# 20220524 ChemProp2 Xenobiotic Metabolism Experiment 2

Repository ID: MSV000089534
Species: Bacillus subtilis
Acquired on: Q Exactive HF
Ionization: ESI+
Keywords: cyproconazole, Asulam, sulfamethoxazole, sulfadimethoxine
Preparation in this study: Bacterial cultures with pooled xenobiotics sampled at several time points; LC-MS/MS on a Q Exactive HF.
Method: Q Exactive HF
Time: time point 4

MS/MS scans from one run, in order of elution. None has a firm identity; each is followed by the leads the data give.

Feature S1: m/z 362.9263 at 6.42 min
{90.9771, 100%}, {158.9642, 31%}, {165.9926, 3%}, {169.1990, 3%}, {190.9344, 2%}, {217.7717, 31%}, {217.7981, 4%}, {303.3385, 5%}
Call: Likely inorganic or metal-containing ion. Confidence 0.65.

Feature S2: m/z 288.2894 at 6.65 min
{57.0706, 12%} C4H9+, {70.9868, 5%}, {71.0861, 12%} C5H11+, {88.0762, 25%} C4H10NO+, {89.9952, 5%}, {106.0864, 31%} C4H12NO2+, {155.0841, 6%}, {219.0656, 44%}, {288.2902, 100%} C17H38NO2+ precursor
Call: Ion formula C17H38NO2+; adduct and structure open. Confidence 0.99.
Candidates for C17H34O2 [M+NH4]+, with the chance of each: FA 17:0, CCCCCCCCCCCCCCCCC(=O)O (0.30); Methyl hexadecanoate, CCCCCCCCCCCCCCCC(=O)OC (0.25); other (0.45)

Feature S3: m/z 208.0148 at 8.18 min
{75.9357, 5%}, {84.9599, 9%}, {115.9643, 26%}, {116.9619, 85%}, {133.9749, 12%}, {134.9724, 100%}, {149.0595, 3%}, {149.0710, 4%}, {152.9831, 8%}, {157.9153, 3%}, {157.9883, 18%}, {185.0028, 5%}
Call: Likely inorganic or metal-containing ion. Confidence 0.80.

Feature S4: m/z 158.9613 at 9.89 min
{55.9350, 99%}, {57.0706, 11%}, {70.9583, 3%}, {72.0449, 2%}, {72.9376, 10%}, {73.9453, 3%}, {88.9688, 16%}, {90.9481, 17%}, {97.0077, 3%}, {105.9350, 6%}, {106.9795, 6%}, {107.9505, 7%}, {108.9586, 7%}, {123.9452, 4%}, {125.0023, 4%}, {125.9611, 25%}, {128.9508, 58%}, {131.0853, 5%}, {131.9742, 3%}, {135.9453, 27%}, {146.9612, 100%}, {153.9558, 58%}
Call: Likely inorganic or metal-containing ion. Confidence 0.80.
